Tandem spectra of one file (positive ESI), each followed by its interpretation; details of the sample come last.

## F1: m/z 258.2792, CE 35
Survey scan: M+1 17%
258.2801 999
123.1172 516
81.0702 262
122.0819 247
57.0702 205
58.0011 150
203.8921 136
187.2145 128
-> Best ion formula, uncertain: C16H36NO+. A better scan would help confirm this. Retention time: 159 s.
Peak formulas, by exact mass: 57.0702: C4H9+; 81.0702: C6H9+ (C10H27NO lost); 123.1172: C9H15+ (C7H21NO lost); 258.2801: precursor

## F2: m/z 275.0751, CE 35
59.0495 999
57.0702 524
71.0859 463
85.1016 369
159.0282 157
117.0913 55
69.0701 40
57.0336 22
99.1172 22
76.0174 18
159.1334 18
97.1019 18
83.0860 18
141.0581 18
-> [M+Na]+ of C10H12N4O4; a weak lead is Deoxyinosine, O=c1[nH]cnc2c1ncn2C1CC(O)C(CO)O1 or something close to it. The spectrum may be mixed. Retention time: 173 s.
Peak formulas, by exact mass: 57.0702: C4H9+; 59.0495: C3H7O+; 69.0701: C5H9+; 159.0282: C5H4N4NaO+ (C5H8O3 lost)
Ranked candidates for C10H12N4O4 [M+Na]+: 0.38 Deoxyinosine, O=c1[nH]cnc2c1ncn2C1CC(O)C(CO)O1; 0.62 not listed

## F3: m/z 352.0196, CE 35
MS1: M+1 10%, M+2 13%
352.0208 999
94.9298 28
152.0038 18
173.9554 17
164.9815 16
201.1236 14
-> Reads as inorganic or metal-containing ion. Retention time: 182 s.

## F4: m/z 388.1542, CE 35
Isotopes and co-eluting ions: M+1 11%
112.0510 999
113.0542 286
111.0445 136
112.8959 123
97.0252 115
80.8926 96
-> Ranked ion formulas (unconfirmed): C16H26N3O6S+ 0.10. Retention time: 186 s.

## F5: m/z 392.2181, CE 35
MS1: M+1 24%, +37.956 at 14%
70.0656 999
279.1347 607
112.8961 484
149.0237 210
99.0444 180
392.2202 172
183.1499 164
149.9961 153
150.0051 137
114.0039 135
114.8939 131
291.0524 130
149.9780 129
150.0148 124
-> Best ion formula, uncertain: C20H30N3O5+. Retention time: 190 s.
Peak formulas, by exact mass: 70.0656: C4H8N+; 99.0444: C5H7O2+; 149.0237: C8H5O3+; 183.1499: C10H19N2O+; 279.1347: C14H19N2O4+ (C6H11NO lost); 392.2202: precursor
Ranked candidates for C20H29N3O5 [M+H]+: 0.35 Ile-Pro-Tyr, CCC(C)C(N)C(=O)N1CCCC1C(=O)NC(Cc1ccc(O)cc1)C(=O)O; 0.04 Leu-Pro-Tyr, CC(C)CC(N)C(=O)N1CCCC1C(=O)NC(Cc1ccc(O)cc1)C(=O)O; 0.61 not listed

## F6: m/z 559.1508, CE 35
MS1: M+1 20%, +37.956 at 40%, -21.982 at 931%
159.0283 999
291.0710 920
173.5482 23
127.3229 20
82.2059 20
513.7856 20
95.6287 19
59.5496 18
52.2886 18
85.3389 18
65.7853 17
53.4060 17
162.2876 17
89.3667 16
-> Composition C20H24N8NaO10+; not identified further. Another ion of the same compound would help confirm this. Retention time: 222 s.
Peak formulas, by exact mass: 159.0283: C5H4N4NaO+; 291.0710: C10H12N4NaO5+

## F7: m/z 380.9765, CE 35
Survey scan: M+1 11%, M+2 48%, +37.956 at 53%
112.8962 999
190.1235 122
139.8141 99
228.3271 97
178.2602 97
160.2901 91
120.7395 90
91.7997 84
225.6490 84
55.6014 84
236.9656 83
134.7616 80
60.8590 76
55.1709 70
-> Reads as inorganic or metal-containing ion. A better scan would help confirm this. Retention time: 230 s.

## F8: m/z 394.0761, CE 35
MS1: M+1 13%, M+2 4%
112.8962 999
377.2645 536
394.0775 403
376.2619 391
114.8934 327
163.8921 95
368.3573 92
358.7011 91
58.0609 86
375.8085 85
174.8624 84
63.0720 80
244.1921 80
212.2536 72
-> Composition C13H17KN5O7+; not identified further. Another ion of the same compound would help confirm this. Some main peaks are unassigned, so the spectrum may be mixed. Retention time: 269 s.

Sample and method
Sample origin: Vibrio cholerae
Acquired on: Thermo Fusion Orbitrap
Study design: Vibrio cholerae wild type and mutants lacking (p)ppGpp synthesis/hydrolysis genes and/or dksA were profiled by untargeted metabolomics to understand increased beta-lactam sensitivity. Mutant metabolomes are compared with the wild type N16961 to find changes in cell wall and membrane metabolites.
Sample: strain: N16961 background; method: hilic pos; material: bacterial cells; factor: mutanat; sample source: Bacterial origin
Dataset: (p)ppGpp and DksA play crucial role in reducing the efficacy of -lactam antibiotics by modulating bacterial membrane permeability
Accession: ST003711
